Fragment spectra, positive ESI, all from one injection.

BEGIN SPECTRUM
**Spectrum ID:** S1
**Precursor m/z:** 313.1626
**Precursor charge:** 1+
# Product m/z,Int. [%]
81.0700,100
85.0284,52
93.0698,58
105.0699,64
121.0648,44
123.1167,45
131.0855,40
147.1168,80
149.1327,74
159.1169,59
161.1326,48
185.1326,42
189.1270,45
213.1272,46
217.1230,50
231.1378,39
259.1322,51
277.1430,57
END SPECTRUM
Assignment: Losses from the precursor: 3 H2O to 259.1322. By mass alone: 161.1326 C12H17+, 159.1169 C12H15+, 149.1327 C11H17+, 147.1168 C11H15+, 131.0855 C10H11+, 123.1167 C9H15+, 121.0648 C8H9O+, 105.0699 C8H9+, 93.0698 C7H9+, 85.0284 C4H5O2+, 81.0700 C6H9+. No formula scored well. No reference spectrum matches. RT = 3.5 min

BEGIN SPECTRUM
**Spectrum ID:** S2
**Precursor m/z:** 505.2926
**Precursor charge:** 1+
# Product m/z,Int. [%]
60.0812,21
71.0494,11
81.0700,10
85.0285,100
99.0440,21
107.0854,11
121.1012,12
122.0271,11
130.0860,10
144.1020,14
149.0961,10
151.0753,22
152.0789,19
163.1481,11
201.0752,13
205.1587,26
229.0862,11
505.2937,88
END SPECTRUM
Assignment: By mass alone: 163.1481 C12H19+, 149.0961 C10H13O+, 144.1020 C7H14NO2+, 130.0860 C6H12NO2+, 121.1012 C9H13+, 107.0854 C8H11+, 99.0440 C5H7O2+, 85.0285 C4H5O2+, 81.0700 C6H9+, 71.0494 C4H7O+, 60.0812 C3H10N+. Commonly read as 85.0285 (the acylcarnitine marker), though other structures fit. No formula scored well. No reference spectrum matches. RT = 3.5 min

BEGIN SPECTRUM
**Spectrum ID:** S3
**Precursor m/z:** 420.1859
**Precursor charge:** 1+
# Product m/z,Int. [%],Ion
85.0285,15,C4H5O2+
95.0491,30,C6H7O+
99.0440,30,C5H7O2+
105.0335,95,C7H5O+
109.1012,32,C8H13+
121.1011,28,C9H13+
141.0181,16,C6H5O4+
145.1012,14,C11H13+
147.1168,22,C11H15+
149.0961,14,C10H13O+
163.1117,34,C11H15O+
167.0338,18,C8H7O4+
167.1067,38,C10H15O2+
181.1221,24,C11H17O2+
191.1066,48,C12H15O2+
209.1172,44,C12H17O3+
227.1279,56,C12H19O4+
245.0806,100,
END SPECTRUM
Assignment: C18H30NO10+; most likely C18H26O10 as [M+NH4]+. No structure assigned. RT = 3.5 min

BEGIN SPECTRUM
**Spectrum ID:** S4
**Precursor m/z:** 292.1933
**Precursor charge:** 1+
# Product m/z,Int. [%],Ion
81.0700,59,C6H9+
83.0855,18,C6H11+
95.0855,80,C7H11+
97.0647,25,C6H9O+
105.0698,21,C8H9+
119.0855,30,C9H11+
133.1011,29,C10H13+
135.1167,20,C10H15+
137.1324,24,C10H17+
161.1324,100,C12H17+
179.1429,46,C12H19O+
197.1535,34,C12H21O2+ (C2H9NOS lost)
203.0701,24,
215.1465,59,C12H23OS+ (C2H7NO2 lost)
229.1252,61,C12H21O2S+ (C2H9NO lost)
257.1568,32,C14H25O2S+ (H2O + NH3 lost)
275.1670,68,C14H27O3S+ (NH3 lost)
292.1933,21,precursor
END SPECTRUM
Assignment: C14H30NO3S+; most likely C14H26O3S as [M+NH4]+. No structure assigned. This scan alone may not settle the call. RT = 3.5 min

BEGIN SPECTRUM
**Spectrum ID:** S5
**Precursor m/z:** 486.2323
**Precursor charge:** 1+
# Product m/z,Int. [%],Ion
61.0401,13,
85.0285,85,C4H5O2+
93.0697,8,C7H9+
107.0490,10,C7H7O+
114.0662,11,
121.1011,12,C9H13+
141.0180,6,C6H5O4+
144.0807,100,C10H10N+
145.0842,18,
149.0961,5,C10H13O+
161.1074,10,
202.1226,8,C13H16NO+
203.1257,8,
251.1274,7,C14H19O4+
309.1599,23,
310.1633,11,
310.2009,25,C17H28NO4+
486.2332,19,precursor
END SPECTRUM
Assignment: Best ion formula, uncertain: C23H36NO10+. RT = 3.5 min

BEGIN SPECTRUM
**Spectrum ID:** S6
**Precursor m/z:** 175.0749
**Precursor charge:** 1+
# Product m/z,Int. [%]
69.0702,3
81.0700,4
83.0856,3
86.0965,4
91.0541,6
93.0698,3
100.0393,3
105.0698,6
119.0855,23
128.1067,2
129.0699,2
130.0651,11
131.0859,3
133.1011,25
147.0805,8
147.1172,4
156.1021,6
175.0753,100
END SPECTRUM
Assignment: Losses from the precursor: CO to 147.0805, CO2 to 131.0859. By mass alone: 131.0859 C10H11+, 130.0651 C9H8N+, 129.0699 C10H9+, 128.1067 C7H14NO+, 119.0855 C9H11+, 105.0698 C8H9+, 93.0698 C7H9+, 91.0541 C7H7+, 86.0965 C5H12N+, 83.0856 C6H11+, 81.0700 C6H9+, 69.0702 C5H9+. Commonly read as 130.0651 (indole methylene), 91.0541 (benzyl or tropylium), 86.0965 (leucine or isoleucine immonium), though other structures fit. No formula scored well. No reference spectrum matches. RT = 3.5 min

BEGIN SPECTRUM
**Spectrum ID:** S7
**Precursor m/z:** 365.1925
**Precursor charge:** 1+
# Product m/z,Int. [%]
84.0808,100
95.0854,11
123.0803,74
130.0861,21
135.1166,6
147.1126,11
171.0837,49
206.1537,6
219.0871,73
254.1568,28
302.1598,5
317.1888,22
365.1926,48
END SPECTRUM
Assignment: Losses from the precursor: CH4S to 317.1888. Ranked ion formulas (unconfirmed): C16H33N2O3S2+ 0.54. The first would be C16H32N2O3S2 as [M+H]+. Assuming C16H33N2O3S2+: fragment formulas: 317.1888 C15H29N2O3S+, 302.1598 C15H28NOS2+, 254.1568 C14H24NOS+, 219.0871 C10H19OS2+, 206.1537 C13H20NO+, 171.0837 C9H15OS+, 147.1126 C6H15N2O2+, 135.1166 C10H15+, 130.0861 C6H12NO2+, 123.0803 C8H11O+, 95.0854 C7H11+, 84.0808 C5H10N+. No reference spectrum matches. RT = 3.5 min

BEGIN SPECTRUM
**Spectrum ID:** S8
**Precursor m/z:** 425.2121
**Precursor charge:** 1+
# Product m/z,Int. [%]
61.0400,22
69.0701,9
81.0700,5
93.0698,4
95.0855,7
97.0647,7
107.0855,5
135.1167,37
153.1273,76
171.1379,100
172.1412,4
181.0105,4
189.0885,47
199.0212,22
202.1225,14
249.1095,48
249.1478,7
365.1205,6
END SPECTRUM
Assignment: By mass alone: 171.1379 C10H19O2+, 153.1273 C10H17O+, 135.1167 C10H15+, 97.0647 C6H9O+, 95.0855 C7H11+, 69.0701 C5H9+. No formula scored well. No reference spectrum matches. RT = 3.5 min

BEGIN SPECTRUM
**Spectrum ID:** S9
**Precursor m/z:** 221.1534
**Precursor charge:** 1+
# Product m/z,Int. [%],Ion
79.0543,32,C6H7+
81.0700,74,C6H9+
93.0698,87,C7H9+
95.0854,51,C7H11+
105.0698,37,C8H9+
107.0855,54,C8H11+
119.0855,77,C9H11+
123.0804,30,C8H11O+ (C6H10O lost)
133.1012,32,C10H13+ (C4H8O2 lost)
135.1167,79,C10H15+ (C4H6O2 lost)
145.0647,100,
147.1168,29,C11H15+ (C3H6O2 lost)
161.1325,58,C12H17+ (C2H4O2 lost)
175.1481,41,C13H19+ (CH2O2 lost)
185.1324,37,C14H17+ (2 H2O lost)
203.1103,41,
203.1429,60,C14H19O+ (H2O lost)
221.1536,83,precursor
END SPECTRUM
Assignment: Composition C14H21O2+; not identified further. RT = 3.5 min

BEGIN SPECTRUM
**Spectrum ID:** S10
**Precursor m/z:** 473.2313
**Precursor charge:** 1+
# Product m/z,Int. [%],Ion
85.0285,26,C4H5O2+
105.0699,7,C8H9+
107.0491,100,C7H7O+
107.0854,5,C8H11+
108.0524,21,
121.1010,6,C9H13+
130.0862,5,C6H12NO2+
133.0647,11,C9H9O+
149.0961,19,C10H13O+
165.0911,15,C10H13O2+
167.0701,7,C9H11O3+
180.1017,6,C10H14NO2+
201.1637,7,C15H21+
251.1273,7,C14H19O4+
261.1477,5,C16H21O3+
297.1667,48,
298.1406,34,C15H22O6+•
473.2336,14,precursor
END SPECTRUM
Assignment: Best ion formula, uncertain: C22H37N2O7S+. RT = 3.5 min.
Ranked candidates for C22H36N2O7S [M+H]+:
0.11 CCCC=CC=CC(CC(=O)OC(CC(=O)[O-])C[N+](C)(C)C)SCC(NC(C)=O)C(=O)O (in silico)
0.89 other

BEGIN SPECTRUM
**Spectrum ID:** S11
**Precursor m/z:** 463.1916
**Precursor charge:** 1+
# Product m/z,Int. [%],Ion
61.0400,100,
111.0440,7,C6H7O2+
121.1011,7,C9H13+
149.0961,13,C10H13O+
167.1067,34,C10H15O2+
END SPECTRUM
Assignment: Best ion formula, uncertain: C19H31N2O11+. Another ion of the same compound would help confirm this. RT = 3.5 min

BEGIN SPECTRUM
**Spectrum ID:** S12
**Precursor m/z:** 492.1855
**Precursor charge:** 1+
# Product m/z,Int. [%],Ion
107.0490,49,C7H7O+
133.0647,100,C9H9O+
145.0648,6,C10H9O+
149.0596,12,C9H9O2+
161.1324,7,C12H17+
201.1636,6,C15H21+
219.1740,5,C15H23O+
245.0959,5,C18H13O+
263.1061,28,C18H15O2+
281.1165,57,C18H17O3+
282.1204,4,
299.1270,78,C18H19O4+
300.1305,5,
317.0381,5,
END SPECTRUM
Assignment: Tentatively Enterolactone 3''-glucuronide, O=C1OCC(Cc2cccc(OC3OC(C(=O)O)C(O)C(O)C3O)c2)C1Cc1cccc(O)c1 or a related isomer (C24H26O10, [M+NH4]+). Likely class: Lignan glycosides. RT = 3.5 min.
Ranked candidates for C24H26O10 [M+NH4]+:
0.26 Enterolactone 3''-glucuronide, O=C1OCC(Cc2cccc(OC3OC(C(=O)O)C(O)C(O)C3O)c2)C1Cc1cccc(O)c1
0.24 Enterolactone 3'-glucuronide, O=C1OCC(Cc2cccc(O)c2)C1Cc1cccc(OC2OC(C(=O)O)C(O)C(O)C2O)c1
0.50 other

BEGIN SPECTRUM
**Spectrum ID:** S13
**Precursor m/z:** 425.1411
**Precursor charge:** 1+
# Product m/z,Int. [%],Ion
83.0104,5,C2H4NaO2+
135.1168,6,C10H15+
153.1274,11,C10H17O+
171.1380,13,C10H19O2+
181.0108,8,C6H6NaO5+
189.0885,100,C10H14NaO2+
190.0917,4,
199.0212,42,C6H8NaO6+
207.0995,6,C10H16NaO3+
213.1477,6,C12H21O3+
249.1095,87,C12H18NaO4+
250.1126,5,
365.1206,15,C16H22NaO8+ (C2H4O2 lost)
425.1409,9,precursor
END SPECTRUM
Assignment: Best ion formula, uncertain: C18H26NaO10+. RT = 3.5 min

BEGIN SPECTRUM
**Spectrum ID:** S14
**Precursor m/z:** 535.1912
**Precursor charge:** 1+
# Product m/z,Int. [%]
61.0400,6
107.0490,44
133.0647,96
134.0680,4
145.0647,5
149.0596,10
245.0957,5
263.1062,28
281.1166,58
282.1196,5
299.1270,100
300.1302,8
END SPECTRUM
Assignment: By mass alone: 107.0490 C7H7O+. Ranked ion formulas (unconfirmed): C25H31N2O11+ 0.50. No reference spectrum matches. RT = 3.5 min

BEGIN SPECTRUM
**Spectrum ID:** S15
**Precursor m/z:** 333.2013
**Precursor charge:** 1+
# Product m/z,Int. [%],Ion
60.0812,34,C3H10N+
67.0545,40,C5H7+
68.0579,14,
81.0699,8,C6H9+
85.0285,98,C4H5O2+
86.0318,8,
109.1012,100,C8H13+
110.1045,70,
111.1077,22,
125.0960,5,C8H13O+
127.1117,46,C8H15O+
128.1150,35,
129.1174,15,
140.1433,35,C9H18N+
144.1018,9,C7H14NO2+
273.1230,10,
273.1593,7,
333.2021,51,precursor
END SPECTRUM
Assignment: Best ion formula, uncertain: C15H29N2O6+. RT = 3.5 min

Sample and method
Species: Homo sapiens
Mass spectrometer: Q Exactive
Preparation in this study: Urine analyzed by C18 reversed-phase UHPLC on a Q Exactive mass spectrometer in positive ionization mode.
Sample: method: C18 RP-UHPLC positive mode, Q Exactive; material: urine; clinical group: healthy
Title: SEED Grants - - Urine
